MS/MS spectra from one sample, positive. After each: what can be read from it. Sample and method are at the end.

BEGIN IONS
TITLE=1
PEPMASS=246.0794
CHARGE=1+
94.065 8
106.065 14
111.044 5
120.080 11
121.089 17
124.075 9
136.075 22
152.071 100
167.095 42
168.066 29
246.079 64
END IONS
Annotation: Fragments with one fitting formula: 168.066 C8H10NO3+, 152.071 C8H10NO2+, 106.065 C7H8N+, 94.065 C6H8N+. No confident formula. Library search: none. Elutes at 4.4 min.

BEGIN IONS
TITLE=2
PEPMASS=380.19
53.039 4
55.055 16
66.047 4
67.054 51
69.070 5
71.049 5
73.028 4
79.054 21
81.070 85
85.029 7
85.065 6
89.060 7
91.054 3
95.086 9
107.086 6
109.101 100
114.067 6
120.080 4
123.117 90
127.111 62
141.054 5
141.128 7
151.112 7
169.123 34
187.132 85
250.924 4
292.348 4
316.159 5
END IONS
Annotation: Fragments with one fitting formula: 169.123 C10H17O2+, 151.112 C10H15O+, 141.128 C9H17O+, 123.117 C9H15+, 109.101 C8H13+, 107.086 C8H11+, 95.086 C7H11+, 89.060 C4H9O2+, 85.065 C5H9O+, 85.029 C4H5O2+, 81.070 C6H9+, 79.054 C6H7+, 69.070 C5H9+, 67.054 C5H7+, 55.055 C4H7+. No confident formula. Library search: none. Elutes at 4.3 min.

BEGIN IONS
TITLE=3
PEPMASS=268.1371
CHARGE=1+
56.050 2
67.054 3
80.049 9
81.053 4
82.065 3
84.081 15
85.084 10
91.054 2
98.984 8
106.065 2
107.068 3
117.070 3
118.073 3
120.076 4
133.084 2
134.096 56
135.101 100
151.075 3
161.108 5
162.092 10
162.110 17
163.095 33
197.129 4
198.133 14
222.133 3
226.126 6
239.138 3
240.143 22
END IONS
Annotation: Fragments with one fitting formula: 134.096 C9H12N+, 84.081 C5H10N+, 80.049 C5H6N+. Possible markers: 84.081 (lysine or pipecolate immonium). No confident formula. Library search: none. Elutes at 4.4 min.

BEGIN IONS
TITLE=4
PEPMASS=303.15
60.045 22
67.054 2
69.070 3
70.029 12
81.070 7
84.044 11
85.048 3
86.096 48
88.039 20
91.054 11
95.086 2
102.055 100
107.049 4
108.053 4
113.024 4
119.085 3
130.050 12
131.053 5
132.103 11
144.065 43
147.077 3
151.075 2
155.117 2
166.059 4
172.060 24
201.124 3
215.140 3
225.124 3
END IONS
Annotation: Fragments with one fitting formula: 144.065 C6H10NO3+, 132.103 C6H14NO2+, 130.050 C5H8NO3+, 102.055 C4H8NO2+, 91.054 C7H7+, 88.039 C3H6NO2+, 86.096 C5H12N+, 84.044 C4H6NO+, 81.070 C6H9+, 70.029 C3H4NO+, 60.045 C2H6NO+. Possible markers: 86.096 (leucine or isoleucine immonium). No confident formula. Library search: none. Elutes at 4.4 min.

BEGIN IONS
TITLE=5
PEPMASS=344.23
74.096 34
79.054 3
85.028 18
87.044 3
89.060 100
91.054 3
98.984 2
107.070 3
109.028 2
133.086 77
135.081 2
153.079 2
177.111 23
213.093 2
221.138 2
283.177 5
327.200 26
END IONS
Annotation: Fragments with one fitting formula: 133.086 C6H13O3+, 89.060 C4H9O2+, 85.028 C4H5O2+, 74.096 C4H12N+. Possible markers: 133.086 (polyethylene glycol unit), 89.060 (polyethylene glycol unit). No confident formula. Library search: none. Elutes at 4.4 min.

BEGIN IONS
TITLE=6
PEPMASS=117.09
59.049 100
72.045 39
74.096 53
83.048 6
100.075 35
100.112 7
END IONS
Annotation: The ion at 59.049 would be the monomer if this is a proton-bound dimer. Fragments with one fitting formula: 72.045 C3H6NO+, 59.049 C3H7O+. No confident formula. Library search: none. Elutes at 4.3 min.

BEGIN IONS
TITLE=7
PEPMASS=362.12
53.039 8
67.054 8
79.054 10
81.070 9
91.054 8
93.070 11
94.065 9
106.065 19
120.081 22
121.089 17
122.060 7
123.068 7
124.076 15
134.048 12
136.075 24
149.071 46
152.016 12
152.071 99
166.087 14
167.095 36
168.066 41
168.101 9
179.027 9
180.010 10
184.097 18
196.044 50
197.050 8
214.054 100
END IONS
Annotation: Fragments with one fitting formula: 168.066 C8H10NO3+, 166.087 C9H12NO2+, 152.071 C8H10NO2+, 124.076 C7H10NO+, 122.060 C7H8NO+, 120.081 C8H10N+, 106.065 C7H8N+, 94.065 C6H8N+, 93.070 C7H9+, 91.054 C7H7+, 81.070 C6H9+, 79.054 C6H7+, 67.054 C5H7+, 53.039 C4H5+. Possible markers: 120.081 (phenylalanine immonium). No confident formula. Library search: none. Elutes at 4.3 min.

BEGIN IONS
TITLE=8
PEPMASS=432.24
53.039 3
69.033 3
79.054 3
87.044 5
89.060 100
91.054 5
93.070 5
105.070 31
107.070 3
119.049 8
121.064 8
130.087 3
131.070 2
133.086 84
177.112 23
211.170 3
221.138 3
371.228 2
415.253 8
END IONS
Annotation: Fragments with one fitting formula: 133.086 C6H13O3+, 105.070 C8H9+, 91.054 C7H7+, 89.060 C4H9O2+. Possible markers: 133.086 (polyethylene glycol unit), 89.060 (polyethylene glycol unit). No confident formula. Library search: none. Elutes at 4.3 min.

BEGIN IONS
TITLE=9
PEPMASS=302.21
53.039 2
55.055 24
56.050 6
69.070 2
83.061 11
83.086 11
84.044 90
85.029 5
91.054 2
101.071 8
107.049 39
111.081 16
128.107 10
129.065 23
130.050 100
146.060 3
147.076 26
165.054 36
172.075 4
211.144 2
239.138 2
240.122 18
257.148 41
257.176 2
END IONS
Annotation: Fragments with one fitting formula: 111.081 C7H11O+, 101.071 C4H9N2O+, 85.029 C4H5O2+, 84.044 C4H6NO+, 83.086 C6H11+, 83.061 C4H7N2+, 56.050 C3H6N+, 55.055 C4H7+. Possible markers: 84.044 (glutamate or glutamine fragment). No confident formula. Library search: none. Elutes at 4.4 min.

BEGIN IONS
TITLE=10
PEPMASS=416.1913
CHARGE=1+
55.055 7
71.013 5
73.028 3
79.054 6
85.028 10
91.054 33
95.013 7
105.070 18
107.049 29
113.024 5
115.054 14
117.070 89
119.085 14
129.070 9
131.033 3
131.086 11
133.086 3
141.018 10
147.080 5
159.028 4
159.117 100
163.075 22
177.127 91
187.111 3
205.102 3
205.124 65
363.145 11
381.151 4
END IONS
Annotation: Fragments with one fitting formula: 159.117 C12H15+, 131.086 C10H11+, 129.070 C10H9+, 119.085 C9H11+, 117.070 C9H9+, 115.054 C9H7+, 105.070 C8H9+, 95.013 C5H3O2+, 91.054 C7H7+, 85.028 C4H5O2+, 79.054 C6H7+, 55.055 C4H7+. Possible markers: 91.054 (benzyl or tropylium). No confident formula. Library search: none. Elutes at 4.4 min.

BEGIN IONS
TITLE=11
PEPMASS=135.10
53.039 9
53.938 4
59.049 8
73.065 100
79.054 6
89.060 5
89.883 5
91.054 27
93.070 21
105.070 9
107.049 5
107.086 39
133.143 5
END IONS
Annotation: Fragments with one fitting formula: 73.065 C4H9O+, 59.049 C3H7O+. No confident formula. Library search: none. Elutes at 4.4 min.

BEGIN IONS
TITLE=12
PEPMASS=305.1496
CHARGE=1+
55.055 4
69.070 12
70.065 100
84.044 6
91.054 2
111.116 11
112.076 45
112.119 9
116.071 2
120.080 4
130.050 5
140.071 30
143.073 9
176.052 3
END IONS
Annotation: Fragments with one fitting formula: 140.071 C7H10NO2+, 112.076 C6H10NO+, 111.116 C8H15+, 84.044 C4H6NO+, 70.065 C4H8N+, 69.070 C5H9+. Possible markers: 70.065 (proline immonium). No confident formula. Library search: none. Elutes at 4.4 min.

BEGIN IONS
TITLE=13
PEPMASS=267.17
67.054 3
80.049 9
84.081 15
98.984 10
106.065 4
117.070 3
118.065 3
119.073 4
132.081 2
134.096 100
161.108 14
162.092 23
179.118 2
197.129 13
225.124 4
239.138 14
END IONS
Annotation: Fragments with one fitting formula: 134.096 C9H12N+, 84.081 C5H10N+, 80.049 C5H6N+. No confident formula. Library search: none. Elutes at 4.3 min.

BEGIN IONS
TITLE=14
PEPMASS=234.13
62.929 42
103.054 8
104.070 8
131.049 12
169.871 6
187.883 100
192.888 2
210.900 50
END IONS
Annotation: Likely inorganic or metal-containing ion. Elutes at 4.4 min.

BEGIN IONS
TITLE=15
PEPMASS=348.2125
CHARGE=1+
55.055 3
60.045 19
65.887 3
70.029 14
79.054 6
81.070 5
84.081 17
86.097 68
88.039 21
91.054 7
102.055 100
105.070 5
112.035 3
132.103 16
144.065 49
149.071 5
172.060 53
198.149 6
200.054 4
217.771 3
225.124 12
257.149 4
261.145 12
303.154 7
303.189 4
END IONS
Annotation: Fragments with one fitting formula: 144.065 C6H10NO3+, 132.103 C6H14NO2+, 105.070 C8H9+, 102.055 C4H8NO2+, 91.054 C7H7+, 88.039 C3H6NO2+, 86.097 C5H12N+, 84.081 C5H10N+, 79.054 C6H7+, 70.029 C3H4NO+, 60.045 C2H6NO+. Possible markers: 86.097 (leucine or isoleucine immonium), 84.081 (lysine or pipecolate immonium). No confident formula. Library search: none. Elutes at 4.4 min.

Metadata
Organism: Homo sapiens
MS platform: Q Exactive
Preparation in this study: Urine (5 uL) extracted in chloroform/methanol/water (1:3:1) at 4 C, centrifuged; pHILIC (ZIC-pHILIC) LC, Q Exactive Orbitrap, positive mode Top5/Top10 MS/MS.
Method: pHILIC, Q Exactive, positive mode MS/MS
Clinical group: resistant hypertension patients
Material: urine
Smoking: NonSmoker
Extract: chloroform/methanol/water (1:3:1)
Dataset: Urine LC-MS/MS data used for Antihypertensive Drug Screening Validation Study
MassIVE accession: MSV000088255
